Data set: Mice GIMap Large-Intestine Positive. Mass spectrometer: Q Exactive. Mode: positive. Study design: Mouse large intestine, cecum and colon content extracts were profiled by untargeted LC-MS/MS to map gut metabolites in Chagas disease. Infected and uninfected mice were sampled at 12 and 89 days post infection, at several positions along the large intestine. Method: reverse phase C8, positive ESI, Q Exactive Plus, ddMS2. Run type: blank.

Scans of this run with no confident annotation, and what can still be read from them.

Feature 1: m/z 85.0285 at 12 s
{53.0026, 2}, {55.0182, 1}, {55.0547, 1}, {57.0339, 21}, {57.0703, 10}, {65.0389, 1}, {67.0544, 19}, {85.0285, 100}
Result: Likely formula C4H4O2 ([M+H]+, ion C4H5O2+).

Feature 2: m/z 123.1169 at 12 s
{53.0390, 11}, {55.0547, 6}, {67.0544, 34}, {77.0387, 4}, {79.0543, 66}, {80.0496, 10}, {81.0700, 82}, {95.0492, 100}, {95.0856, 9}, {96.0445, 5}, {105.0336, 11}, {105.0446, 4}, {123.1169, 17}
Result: Composition C9H15+; not identified further. (p = 0.98).
Peaks: 123.1169 C9H15+ (precursor); 95.0856 C7H11+ loss of C2H4; 81.0700 C6H9+ loss of C3H6; 79.0543 C6H7+ loss of C3H8; 67.0544 C5H7+ loss of C4H8; 55.0547 C4H7+ loss of C5H8; 53.0390 C4H5+ loss of C5H10

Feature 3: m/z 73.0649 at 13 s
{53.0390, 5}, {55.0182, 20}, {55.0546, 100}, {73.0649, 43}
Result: Likely formula C4H8O ([M+H]+, ion C4H9O+). Class: Organooxygen compounds. (p = 0.94).
Ranked candidates for C4H8O [M+H]+: Butanone, CCC(C)=O, p=0.47; 2-methylpropanal, CC(C)C=O, p=0.11; something else, p=0.42
Peaks: 73.0649 C4H9O+ (precursor); 55.0546 C4H7+ loss of H2O

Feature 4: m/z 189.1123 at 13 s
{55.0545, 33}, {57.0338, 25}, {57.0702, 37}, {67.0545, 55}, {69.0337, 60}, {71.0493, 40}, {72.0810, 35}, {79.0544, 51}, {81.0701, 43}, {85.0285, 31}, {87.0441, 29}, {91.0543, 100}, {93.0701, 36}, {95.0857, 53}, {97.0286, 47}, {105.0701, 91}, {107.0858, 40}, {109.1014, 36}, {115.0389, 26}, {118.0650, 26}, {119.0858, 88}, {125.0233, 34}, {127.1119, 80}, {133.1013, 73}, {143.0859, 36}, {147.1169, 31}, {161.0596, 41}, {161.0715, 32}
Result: Likely formula C9H16O4 ([M+H]+, ion C9H17O4+). (p = 0.75).
Peaks: 127.1119 C8H15O+ loss of CH2O3; 115.0389 C5H7O3+ loss of C4H10O; 109.1014 C8H13+ loss of CH4O4; 107.0858 C8H11+ loss of CH6O4; 105.0701 C8H9+ loss of CH8O4; 97.0286 C5H5O2+ loss of C4H12O2; 95.0857 C7H11+ loss of C2H6O4; 93.0701 C7H9+ loss of C2H8O4; 91.0543 C7H7+ loss of C2H10O4; 87.0441 C4H7O2+; 85.0285 C4H5O2+; 81.0701 C6H9+; 79.0544 C6H7+; 71.0493 C4H7O+; 69.0337 C4H5O+; 67.0545 C5H7+; 57.0702 C4H9+; 57.0338 C3H5O+; 55.0545 C4H7+

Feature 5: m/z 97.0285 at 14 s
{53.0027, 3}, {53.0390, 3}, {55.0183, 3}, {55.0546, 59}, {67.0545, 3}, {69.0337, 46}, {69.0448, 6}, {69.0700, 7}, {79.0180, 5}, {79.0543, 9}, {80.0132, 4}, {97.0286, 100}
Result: Likely formula C5H4O2 ([M+H]+, ion C5H5O2+).

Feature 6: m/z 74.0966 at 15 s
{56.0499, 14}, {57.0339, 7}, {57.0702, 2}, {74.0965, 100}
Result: Tentative composition C4H12N+. Possibly formed in the source.

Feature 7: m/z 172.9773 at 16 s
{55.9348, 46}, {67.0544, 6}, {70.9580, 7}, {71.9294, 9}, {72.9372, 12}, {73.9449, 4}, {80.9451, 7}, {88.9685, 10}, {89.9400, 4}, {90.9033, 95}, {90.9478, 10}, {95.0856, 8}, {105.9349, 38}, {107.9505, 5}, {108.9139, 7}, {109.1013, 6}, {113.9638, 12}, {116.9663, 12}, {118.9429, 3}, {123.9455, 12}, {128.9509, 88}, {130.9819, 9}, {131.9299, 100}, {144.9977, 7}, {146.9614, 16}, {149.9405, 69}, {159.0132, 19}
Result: Reads as inorganic or metal-containing ion. (p = 0.80)

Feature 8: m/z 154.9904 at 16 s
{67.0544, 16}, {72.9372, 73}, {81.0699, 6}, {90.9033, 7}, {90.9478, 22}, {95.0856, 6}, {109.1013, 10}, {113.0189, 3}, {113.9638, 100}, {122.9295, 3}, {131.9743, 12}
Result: Probably not a sample metabolite as such: iron adduct ion, FeC4H7N2O+. (p = 0.91)

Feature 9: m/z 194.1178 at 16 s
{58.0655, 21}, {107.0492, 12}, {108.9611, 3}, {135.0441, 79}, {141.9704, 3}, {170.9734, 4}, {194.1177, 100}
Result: [M]+ of C11H16NO2; best candidate, uncertain: (4-carboxyphenyl)methyl-trimethylazanium, C[N+](C)(C)Cc1ccc(C(=O)O)cc1. (p = 0.56).
Ranked candidates for C11H16NO2 [M]+: (4-carboxyphenyl)methyl-trimethylazanium, C[N+](C)(C)Cc1ccc(C(=O)O)cc1, p=0.56; (3-carboxyphenyl)methyl-trimethylazanium, C[N+](C)(C)Cc1cccc(C(=O)O)c1, p=0.06; something else, p=0.38
Peaks: 194.1177 C11H16NO2+ (precursor); 135.0441 C8H7O2+ loss of C3H9N; 107.0492 C7H7O+ loss of C4H9NO; 58.0655 C3H8N+

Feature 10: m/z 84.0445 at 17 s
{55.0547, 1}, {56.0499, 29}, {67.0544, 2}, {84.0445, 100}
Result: Likely formula C4H5NO ([M+H]+, ion C4H6NO+). (p = 0.80).
Peaks: 84.0445 C4H6NO+ (precursor); 56.0499 C3H6N+ loss of CO

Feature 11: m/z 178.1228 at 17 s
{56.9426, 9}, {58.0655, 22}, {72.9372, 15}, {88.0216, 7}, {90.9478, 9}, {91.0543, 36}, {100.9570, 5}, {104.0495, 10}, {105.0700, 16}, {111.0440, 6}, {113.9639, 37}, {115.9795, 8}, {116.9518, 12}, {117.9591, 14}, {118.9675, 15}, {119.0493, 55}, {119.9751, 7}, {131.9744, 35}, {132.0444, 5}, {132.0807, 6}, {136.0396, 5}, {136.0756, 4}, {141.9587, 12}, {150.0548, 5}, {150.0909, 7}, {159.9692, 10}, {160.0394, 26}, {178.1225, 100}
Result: Likely formula C11H15NO ([M+H]+, ion C11H16NO+).

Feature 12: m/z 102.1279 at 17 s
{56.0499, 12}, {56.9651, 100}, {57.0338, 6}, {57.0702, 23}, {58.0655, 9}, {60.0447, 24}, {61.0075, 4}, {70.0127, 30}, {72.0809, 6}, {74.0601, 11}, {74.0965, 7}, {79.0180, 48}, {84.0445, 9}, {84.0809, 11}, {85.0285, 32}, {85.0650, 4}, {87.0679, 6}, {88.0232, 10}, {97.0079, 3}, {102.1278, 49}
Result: Tentative composition C6H16N+. Much of the strong signal is not assigned to this ion.

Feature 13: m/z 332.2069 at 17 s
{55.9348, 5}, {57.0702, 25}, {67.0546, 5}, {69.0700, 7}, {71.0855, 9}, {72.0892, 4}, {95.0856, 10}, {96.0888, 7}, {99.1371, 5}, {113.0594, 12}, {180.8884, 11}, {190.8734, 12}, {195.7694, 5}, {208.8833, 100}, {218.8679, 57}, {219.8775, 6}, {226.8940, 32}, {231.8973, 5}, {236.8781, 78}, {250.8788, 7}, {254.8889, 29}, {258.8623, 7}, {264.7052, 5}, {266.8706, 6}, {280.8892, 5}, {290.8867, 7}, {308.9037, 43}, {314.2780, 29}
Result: By mass alone: 113.0594 C6H9O2+, 95.0856 C7H11+, 71.0855 C5H11+, 69.0700 C5H9+, 57.0702 C4H9+.

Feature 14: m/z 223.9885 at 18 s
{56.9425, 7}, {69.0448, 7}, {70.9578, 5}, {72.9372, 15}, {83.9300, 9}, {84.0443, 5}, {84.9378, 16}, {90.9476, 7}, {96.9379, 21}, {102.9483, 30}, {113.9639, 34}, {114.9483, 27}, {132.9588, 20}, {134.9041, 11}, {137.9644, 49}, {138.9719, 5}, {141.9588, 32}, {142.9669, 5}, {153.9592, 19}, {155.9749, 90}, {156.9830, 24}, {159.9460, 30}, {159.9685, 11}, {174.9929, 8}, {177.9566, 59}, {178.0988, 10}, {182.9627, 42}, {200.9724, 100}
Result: Reads as inorganic or metal-containing ion. This scan alone may not settle the call. (p = 0.78)

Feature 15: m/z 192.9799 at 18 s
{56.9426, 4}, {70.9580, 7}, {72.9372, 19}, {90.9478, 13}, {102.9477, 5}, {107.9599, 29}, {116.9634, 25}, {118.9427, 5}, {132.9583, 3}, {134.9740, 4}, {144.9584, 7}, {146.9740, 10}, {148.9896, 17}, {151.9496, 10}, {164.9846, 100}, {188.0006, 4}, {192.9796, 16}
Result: Probably not a sample metabolite as such: iron adduct ion, FeC4H9O5+. (p = 0.93)

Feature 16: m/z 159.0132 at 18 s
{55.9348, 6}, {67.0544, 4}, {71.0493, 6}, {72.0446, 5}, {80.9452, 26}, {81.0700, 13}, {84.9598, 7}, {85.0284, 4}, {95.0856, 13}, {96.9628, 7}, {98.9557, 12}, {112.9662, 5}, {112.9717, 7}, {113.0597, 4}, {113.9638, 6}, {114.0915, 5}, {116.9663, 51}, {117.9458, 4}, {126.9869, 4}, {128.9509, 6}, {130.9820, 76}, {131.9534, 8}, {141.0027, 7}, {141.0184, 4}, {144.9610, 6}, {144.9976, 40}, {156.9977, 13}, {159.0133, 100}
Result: Reads as inorganic or metal-containing ion. (p = 0.80)

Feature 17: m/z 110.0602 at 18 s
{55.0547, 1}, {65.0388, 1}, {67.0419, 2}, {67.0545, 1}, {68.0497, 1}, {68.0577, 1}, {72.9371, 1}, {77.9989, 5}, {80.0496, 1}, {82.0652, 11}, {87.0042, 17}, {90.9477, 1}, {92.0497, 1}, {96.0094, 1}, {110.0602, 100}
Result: Tentative composition C6H8NO+.

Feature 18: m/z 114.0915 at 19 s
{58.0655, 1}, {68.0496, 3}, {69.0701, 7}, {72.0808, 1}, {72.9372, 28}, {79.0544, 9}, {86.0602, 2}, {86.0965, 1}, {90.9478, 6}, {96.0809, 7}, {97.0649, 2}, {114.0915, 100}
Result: [M+H]+ of C6H11NO; best candidate, uncertain: Caprolactam, OC1=NCCCCC1.

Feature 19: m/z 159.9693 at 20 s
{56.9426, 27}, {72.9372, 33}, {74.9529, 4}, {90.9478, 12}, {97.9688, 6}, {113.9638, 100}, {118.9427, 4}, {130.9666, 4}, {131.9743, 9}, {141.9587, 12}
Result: Reads as inorganic or metal-containing ion. (p = 0.80)
